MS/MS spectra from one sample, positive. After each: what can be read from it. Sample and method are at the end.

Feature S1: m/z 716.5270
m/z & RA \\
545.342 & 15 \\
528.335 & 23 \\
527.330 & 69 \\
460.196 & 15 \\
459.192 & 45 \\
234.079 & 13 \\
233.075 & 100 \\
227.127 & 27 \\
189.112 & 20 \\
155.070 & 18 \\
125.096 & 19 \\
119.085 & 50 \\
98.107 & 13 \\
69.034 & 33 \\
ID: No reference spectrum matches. No formula scored well. Fragments with one fitting formula: 119.085 C9H11+, 69.034 C4H5O+. It comes off at 374 s.

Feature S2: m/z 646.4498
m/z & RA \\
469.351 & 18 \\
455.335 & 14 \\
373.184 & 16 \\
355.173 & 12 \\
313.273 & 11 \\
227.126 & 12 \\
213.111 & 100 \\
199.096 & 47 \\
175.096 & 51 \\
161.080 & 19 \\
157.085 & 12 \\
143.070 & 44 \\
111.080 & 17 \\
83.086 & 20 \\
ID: Best ion formula, uncertain: C34H64NO10+. It comes off at 348 s.
Peaks: 83.086 C6H11+; 111.080 C7H11O+; 143.070 C7H11O3+; 157.085 C8H13O3+; 161.080 C7H13O4+; 175.096 C8H15O4+; 199.096 C10H15O4+; 213.111 C11H17O4+; 227.126 C12H19O4+; 313.273 C19H37O3+; 355.173 C18H27O7+; 373.184 C18H29O8+; 455.335 C26H47O6+; 469.351 C27H49O6+

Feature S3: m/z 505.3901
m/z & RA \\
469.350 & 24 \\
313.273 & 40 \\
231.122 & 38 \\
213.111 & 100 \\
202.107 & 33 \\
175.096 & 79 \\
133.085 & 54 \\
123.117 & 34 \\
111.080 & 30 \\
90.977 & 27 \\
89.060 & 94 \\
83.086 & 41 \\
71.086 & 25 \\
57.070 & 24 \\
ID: Best ion formula, uncertain: C27H54NO7+. What was isolated is the M+1 isotope of that ion. It comes off at 344 s.

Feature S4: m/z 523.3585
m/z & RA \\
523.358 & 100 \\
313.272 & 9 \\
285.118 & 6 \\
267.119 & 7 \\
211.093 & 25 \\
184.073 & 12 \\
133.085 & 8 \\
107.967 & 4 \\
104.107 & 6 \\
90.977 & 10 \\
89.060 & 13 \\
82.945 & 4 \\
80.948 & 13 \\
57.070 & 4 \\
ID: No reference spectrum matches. No formula scored well. Fragments with one fitting formula: 104.107 C5H14NO+, 89.060 C4H9O2+, 57.070 C4H9+. Commonly read as 104.107 (choline), 89.060 (polyethylene glycol unit), though other structures fit. It comes off at 352 s.

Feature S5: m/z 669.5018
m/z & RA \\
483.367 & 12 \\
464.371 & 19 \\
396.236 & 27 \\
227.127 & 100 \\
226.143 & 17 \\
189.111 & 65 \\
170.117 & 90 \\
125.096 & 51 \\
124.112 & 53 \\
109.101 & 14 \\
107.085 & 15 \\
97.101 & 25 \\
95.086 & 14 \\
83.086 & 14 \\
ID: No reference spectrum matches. Ranked ion formulas (unconfirmed): C37H69N2O8+ (score 0.36, explains 97%). Fragments with one fitting formula: 124.112 C8H14N+, 109.101 C8H13+, 107.085 C8H11+, 97.101 C7H13+, 95.086 C7H11+, 83.086 C6H11+. It comes off at 375 s.

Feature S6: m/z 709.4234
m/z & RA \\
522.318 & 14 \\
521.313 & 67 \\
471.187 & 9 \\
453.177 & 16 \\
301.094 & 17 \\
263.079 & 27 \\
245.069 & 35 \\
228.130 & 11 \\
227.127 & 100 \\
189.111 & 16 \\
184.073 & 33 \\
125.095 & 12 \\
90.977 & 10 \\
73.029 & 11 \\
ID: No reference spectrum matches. Ranked ion formulas (unconfirmed): C37H61N2O11+ (score 0.08, explains 89%). Fragments with one fitting formula: 73.029 C3H5O2+. It comes off at 375 s.

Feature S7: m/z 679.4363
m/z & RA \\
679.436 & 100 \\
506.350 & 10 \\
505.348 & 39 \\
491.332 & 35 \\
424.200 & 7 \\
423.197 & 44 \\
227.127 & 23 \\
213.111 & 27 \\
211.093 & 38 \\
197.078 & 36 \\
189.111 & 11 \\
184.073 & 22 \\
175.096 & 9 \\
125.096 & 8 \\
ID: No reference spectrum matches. No formula scored well. It comes off at 366 s.

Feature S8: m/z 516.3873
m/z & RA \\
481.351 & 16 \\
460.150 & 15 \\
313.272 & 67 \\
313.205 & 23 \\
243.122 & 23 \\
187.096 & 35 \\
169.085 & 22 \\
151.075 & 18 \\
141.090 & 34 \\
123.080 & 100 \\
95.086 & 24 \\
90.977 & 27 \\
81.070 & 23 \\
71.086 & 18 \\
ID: Best ion formula, uncertain: C28H54NO7+. It comes off at 329 s.
Peaks: 71.086 C5H11+; 81.070 C6H9+; 95.086 C7H11+; 123.080 C8H11O+; 141.090 C8H13O2+; 151.075 C9H11O2+; 169.085 C9H13O3+; 187.096 C9H15O4+; 243.122 C12H19O5+; 313.272 C19H37O3+; 481.351 C28H49O6+

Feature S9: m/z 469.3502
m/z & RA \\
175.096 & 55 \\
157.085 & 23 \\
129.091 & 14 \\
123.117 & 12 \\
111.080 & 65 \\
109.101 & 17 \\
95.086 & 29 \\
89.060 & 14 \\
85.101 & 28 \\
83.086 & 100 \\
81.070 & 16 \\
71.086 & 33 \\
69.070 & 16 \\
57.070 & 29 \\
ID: Best ion formula, uncertain: C27H49O6+. It comes off at 344 s.
Peaks: 57.070 C4H9+; 69.070 C5H9+; 71.086 C5H11+; 81.070 C6H9+; 83.086 C6H11+; 85.101 C6H13+; 95.086 C7H11+; 109.101 C8H13+; 111.080 C7H11O+; 129.091 C7H13O2+; 157.085 C8H13O3+; 175.096 C8H15O4+

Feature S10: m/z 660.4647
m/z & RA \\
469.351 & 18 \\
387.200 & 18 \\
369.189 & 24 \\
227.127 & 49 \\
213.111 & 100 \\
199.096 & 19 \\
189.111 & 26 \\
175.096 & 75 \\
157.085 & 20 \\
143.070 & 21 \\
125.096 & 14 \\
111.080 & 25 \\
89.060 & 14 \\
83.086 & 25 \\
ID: Best ion formula, uncertain: C35H66NO10+. It comes off at 355 s.
Peaks: 83.086 C6H11+; 111.080 C7H11O+; 125.096 C8H13O+; 143.070 C7H11O3+; 157.085 C8H13O3+; 175.096 C8H15O4+; 189.111 C9H17O4+; 199.096 C10H15O4+; 213.111 C11H17O4+; 227.127 C12H19O4+; 387.200 C19H31O8+; 469.351 C27H49O6+

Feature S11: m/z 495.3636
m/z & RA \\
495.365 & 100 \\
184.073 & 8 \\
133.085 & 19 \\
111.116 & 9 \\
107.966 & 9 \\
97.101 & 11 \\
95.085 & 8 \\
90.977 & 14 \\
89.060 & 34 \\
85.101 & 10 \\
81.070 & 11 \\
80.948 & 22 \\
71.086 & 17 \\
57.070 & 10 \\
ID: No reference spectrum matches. No formula scored well. Fragments with one fitting formula: 111.116 C8H15+, 97.101 C7H13+, 95.085 C7H11+, 89.060 C4H9O2+, 85.101 C6H13+, 81.070 C6H9+, 71.086 C5H11+, 57.070 C4H9+. Commonly read as 89.060 (polyethylene glycol unit), though other structures fit. It comes off at 353 s.

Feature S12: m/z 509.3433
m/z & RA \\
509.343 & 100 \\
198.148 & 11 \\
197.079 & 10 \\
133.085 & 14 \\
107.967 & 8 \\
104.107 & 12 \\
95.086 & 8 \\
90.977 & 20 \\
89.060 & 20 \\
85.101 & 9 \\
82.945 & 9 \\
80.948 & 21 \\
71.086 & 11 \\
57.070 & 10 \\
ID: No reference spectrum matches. No formula scored well. Fragments with one fitting formula: 104.107 C5H14NO+, 95.086 C7H11+, 89.060 C4H9O2+, 85.101 C6H13+, 71.086 C5H11+, 57.070 C4H9+. Commonly read as 104.107 (choline), 89.060 (polyethylene glycol unit), though other structures fit. It comes off at 345 s.

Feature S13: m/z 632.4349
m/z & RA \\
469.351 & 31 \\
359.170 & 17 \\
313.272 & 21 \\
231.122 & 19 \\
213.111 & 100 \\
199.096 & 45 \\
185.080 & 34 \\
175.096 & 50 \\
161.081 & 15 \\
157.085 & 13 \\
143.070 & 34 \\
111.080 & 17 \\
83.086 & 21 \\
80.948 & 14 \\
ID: Best ion formula, uncertain: C33H62NO10+. It comes off at 340 s.
Peaks: 83.086 C6H11+; 111.080 C7H11O+; 143.070 C7H11O3+; 157.085 C8H13O3+; 161.081 C7H13O4+; 175.096 C8H15O4+; 185.080 C9H13O4+; 199.096 C10H15O4+; 213.111 C11H17O4+; 231.122 C11H19O5+; 313.272 C19H37O3+; 359.170 C17H27O8+; 469.351 C27H49O6+

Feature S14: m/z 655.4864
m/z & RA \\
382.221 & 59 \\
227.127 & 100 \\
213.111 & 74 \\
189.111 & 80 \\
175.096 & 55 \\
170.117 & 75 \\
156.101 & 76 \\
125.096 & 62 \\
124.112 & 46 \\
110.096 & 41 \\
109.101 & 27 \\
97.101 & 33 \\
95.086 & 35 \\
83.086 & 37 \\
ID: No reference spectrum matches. Ranked ion formulas (unconfirmed): C36H67N2O8+ (score 0.20, explains 100%). Fragments with one fitting formula: 124.112 C8H14N+, 110.096 C7H12N+, 109.101 C8H13+, 97.101 C7H13+, 95.086 C7H11+, 83.086 C6H11+. It comes off at 369 s.

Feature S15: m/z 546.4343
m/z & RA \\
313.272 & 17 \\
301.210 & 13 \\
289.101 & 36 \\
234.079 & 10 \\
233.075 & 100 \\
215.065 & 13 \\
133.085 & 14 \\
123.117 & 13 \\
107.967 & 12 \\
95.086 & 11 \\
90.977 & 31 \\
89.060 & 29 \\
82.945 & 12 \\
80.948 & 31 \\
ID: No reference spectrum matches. No formula scored well. Fragments with one fitting formula: 95.086 C7H11+, 89.060 C4H9O2+. Commonly read as 89.060 (polyethylene glycol unit), though other structures fit. It comes off at 354 s.

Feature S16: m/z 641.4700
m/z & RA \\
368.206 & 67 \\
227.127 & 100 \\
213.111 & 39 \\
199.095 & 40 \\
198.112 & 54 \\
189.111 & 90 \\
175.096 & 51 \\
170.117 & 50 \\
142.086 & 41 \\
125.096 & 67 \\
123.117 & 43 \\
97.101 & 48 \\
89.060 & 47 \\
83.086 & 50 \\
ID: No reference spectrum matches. Ranked ion formulas (unconfirmed): C35H65N2O8+ (score 0.26, explains 100%). Fragments with one fitting formula: 97.101 C7H13+, 89.060 C4H9O2+, 83.086 C6H11+. Commonly read as 89.060 (polyethylene glycol unit), though other structures fit. It comes off at 362 s.

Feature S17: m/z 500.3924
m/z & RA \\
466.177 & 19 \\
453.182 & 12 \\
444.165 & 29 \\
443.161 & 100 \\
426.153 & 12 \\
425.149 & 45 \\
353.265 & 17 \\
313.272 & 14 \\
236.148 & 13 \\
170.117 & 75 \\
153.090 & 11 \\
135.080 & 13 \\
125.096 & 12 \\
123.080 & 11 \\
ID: Best ion formula, uncertain: C28H54NO6+. Some main peaks are unassigned, so the spectrum may be mixed. It comes off at 327 s.

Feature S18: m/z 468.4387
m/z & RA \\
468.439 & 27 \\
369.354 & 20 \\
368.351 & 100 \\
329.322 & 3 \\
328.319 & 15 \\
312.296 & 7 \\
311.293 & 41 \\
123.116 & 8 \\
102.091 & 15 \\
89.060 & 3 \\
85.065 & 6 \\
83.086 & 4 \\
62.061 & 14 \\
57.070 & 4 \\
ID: [M+H]+ of C29H57NO3; probably CCCCCCCCCCCCCCCCCC(=O)OCCN1C(C)(C)CC(O)CC1(C)C or a near isomer. It comes off at 357 s.
Peaks: 62.061 C2H8NO+; 83.086 C6H11+; 85.065 C5H9O+; 102.091 C5H12NO+; 311.293 C20H39O2+; 328.319 C20H42NO2+; 368.351 C23H46NO2+; 468.439 C29H58NO3+ precursor
Candidates for C29H57NO3 [M+H]+, with the chance of each: CCCCCCCCCCCCCCCCCC(=O)OCCN1C(C)(C)CC(O)CC1(C)C, p=0.70; not listed, p=0.30

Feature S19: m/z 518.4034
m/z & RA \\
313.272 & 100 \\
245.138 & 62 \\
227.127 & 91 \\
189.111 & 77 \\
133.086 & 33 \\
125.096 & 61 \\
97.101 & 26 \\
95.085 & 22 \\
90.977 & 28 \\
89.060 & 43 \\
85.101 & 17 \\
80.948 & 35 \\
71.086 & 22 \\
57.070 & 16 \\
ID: Best ion formula, uncertain: C28H56NO7+. It comes off at 345 s.
Peaks: 57.070 C4H9+; 71.086 C5H11+; 85.101 C6H13+; 95.085 C7H11+; 97.101 C7H13+; 125.096 C8H13O+; 189.111 C9H17O4+; 227.127 C12H19O4+; 245.138 C12H21O5+; 313.272 C19H37O3+

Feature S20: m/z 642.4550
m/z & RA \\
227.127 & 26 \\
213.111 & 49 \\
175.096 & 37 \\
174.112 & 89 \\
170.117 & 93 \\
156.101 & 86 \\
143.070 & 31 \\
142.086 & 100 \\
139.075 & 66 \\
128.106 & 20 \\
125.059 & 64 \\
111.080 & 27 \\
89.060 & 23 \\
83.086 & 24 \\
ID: Ion C35H64NO9+, likely [M+H]+ of C35H63NO9; structure open. Class: Glycerolipids. It comes off at 337 s.
Peaks: 83.086 C6H11+; 111.080 C7H11O+; 125.059 C7H9O2+; 128.106 C7H14NO+; 139.075 C8H11O2+; 142.086 C7H12NO2+; 143.070 C7H11O3+; 156.101 C8H14NO2+; 170.117 C9H16NO2+; 174.112 C8H16NO3+; 175.096 C8H15O4+; 213.111 C11H17O4+; 227.127 C12H19O4+

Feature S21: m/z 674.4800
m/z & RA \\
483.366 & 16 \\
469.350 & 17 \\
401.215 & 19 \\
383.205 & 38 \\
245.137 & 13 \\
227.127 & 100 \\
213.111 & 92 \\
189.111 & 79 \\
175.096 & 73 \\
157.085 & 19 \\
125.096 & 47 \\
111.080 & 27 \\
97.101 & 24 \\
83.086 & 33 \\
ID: Best ion formula, uncertain: C36H68NO10+. It comes off at 363 s.
Peaks: 83.086 C6H11+; 97.101 C7H13+; 111.080 C7H11O+; 125.096 C8H13O+; 157.085 C8H13O3+; 175.096 C8H15O4+; 189.111 C9H17O4+; 213.111 C11H17O4+; 227.127 C12H19O4+; 245.137 C12H21O5+; 401.215 C20H33O8+; 469.350 C27H49O6+; 483.366 C28H51O6+

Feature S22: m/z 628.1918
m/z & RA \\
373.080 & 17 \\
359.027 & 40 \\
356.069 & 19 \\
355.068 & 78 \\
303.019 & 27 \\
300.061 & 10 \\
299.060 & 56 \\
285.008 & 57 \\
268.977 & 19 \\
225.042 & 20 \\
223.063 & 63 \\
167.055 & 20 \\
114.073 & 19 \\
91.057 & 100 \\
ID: Reads as siloxane background ion. It comes off at 356 s.

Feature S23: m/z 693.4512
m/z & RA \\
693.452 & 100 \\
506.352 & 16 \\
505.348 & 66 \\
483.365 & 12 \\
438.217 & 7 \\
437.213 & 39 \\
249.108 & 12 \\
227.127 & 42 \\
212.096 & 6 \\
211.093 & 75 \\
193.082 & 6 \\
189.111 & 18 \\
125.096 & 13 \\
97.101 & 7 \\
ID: Best ion formula, uncertain: C37H66NaO10+. It comes off at 374 s.
Peaks: 97.101 C7H13+; 125.096 C8H13O+; 189.111 C9H17O4+; 211.093 C9H16NaO4+; 227.127 C12H19O4+; 437.213 C21H34NaO8+; 505.348 C28H50NaO6+; 693.452 C37H66NaO10+ precursor

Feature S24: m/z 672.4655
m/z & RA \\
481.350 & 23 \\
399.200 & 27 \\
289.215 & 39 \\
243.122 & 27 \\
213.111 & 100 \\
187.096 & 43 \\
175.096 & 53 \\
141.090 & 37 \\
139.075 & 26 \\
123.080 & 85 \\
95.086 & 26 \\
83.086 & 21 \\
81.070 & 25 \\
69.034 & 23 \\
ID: Best ion formula, uncertain: C36H66NO10+. It comes off at 342 s.
Peaks: 69.034 C4H5O+; 81.070 C6H9+; 83.086 C6H11+; 95.086 C7H11+; 123.080 C8H11O+; 139.075 C8H11O2+; 141.090 C8H13O2+; 175.096 C8H15O4+; 187.096 C9H15O4+; 213.111 C11H17O4+; 243.122 C12H19O5+; 289.215 C19H29O2+; 399.200 C20H31O8+; 481.350 C28H49O6+

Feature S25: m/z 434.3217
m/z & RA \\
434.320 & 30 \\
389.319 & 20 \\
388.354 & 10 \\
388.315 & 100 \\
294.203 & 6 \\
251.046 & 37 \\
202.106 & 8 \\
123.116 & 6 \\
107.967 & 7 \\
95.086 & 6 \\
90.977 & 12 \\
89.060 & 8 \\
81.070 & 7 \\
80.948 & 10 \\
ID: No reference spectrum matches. No formula scored well. Fragments with one fitting formula: 95.086 C7H11+, 89.060 C4H9O2+, 81.070 C6H9+. It comes off at 368 s.

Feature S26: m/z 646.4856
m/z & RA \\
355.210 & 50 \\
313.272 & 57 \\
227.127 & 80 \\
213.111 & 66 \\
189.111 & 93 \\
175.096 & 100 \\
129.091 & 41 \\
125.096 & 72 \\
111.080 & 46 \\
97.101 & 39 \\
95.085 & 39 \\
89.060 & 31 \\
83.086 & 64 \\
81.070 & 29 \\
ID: Best ion formula, uncertain: C35H68NO9+. It comes off at 367 s.
Peaks: 81.070 C6H9+; 83.086 C6H11+; 95.085 C7H11+; 97.101 C7H13+; 111.080 C7H11O+; 125.096 C8H13O+; 129.091 C7H13O2+; 175.096 C8H15O4+; 189.111 C9H17O4+; 213.111 C11H17O4+; 227.127 C12H19O4+; 313.272 C19H37O3+; 355.210 C19H31O6+

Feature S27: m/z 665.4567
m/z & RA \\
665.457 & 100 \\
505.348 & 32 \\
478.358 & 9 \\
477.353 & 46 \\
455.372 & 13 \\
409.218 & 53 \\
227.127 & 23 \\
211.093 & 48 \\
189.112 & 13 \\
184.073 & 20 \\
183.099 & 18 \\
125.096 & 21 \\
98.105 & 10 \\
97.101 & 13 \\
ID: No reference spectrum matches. No formula scored well. Fragments with one fitting formula: 97.101 C7H13+. It comes off at 374 s.

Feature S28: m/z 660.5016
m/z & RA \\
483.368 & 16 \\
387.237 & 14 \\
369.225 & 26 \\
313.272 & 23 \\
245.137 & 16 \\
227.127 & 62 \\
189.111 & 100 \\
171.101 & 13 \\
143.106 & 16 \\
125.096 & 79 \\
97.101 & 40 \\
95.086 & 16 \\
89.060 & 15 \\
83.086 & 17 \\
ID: Best ion formula, uncertain: C36H70NO9+. It comes off at 374 s.
Peaks: 83.086 C6H11+; 95.086 C7H11+; 97.101 C7H13+; 125.096 C8H13O+; 143.106 C8H15O2+; 171.101 C9H15O3+; 189.111 C9H17O4+; 227.127 C12H19O4+; 245.137 C12H21O5+; 313.272 C19H37O3+; 387.237 C20H35O7+; 483.368 C28H51O6+

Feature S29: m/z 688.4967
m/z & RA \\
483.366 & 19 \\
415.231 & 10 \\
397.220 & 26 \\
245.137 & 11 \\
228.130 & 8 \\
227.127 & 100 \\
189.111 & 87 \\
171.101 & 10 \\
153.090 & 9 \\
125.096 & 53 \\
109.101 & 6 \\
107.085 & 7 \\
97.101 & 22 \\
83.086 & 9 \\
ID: Best ion formula, uncertain: C37H70NO10+. It comes off at 370 s.
Peaks: 83.086 C6H11+; 97.101 C7H13+; 107.085 C8H11+; 109.101 C8H13+; 125.096 C8H13O+; 153.090 C9H13O2+; 171.101 C9H15O3+; 189.111 C9H17O4+; 227.127 C12H19O4+; 245.137 C12H21O5+; 415.231 C21H35O8+; 483.366 C28H51O6+

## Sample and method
Sample origin: Mus musculus
Mass spectrometer: Q Exactive Plus
Sample metadata: material: cells; treatment: imidacloprid; strain: Neuro-2a
Title: Integrated non-targeted lipidomics and metabolomics analyses for fluctuations of neonicotinoids imidacloprid and acetamiprid on Neuro-2a cells
Keywords: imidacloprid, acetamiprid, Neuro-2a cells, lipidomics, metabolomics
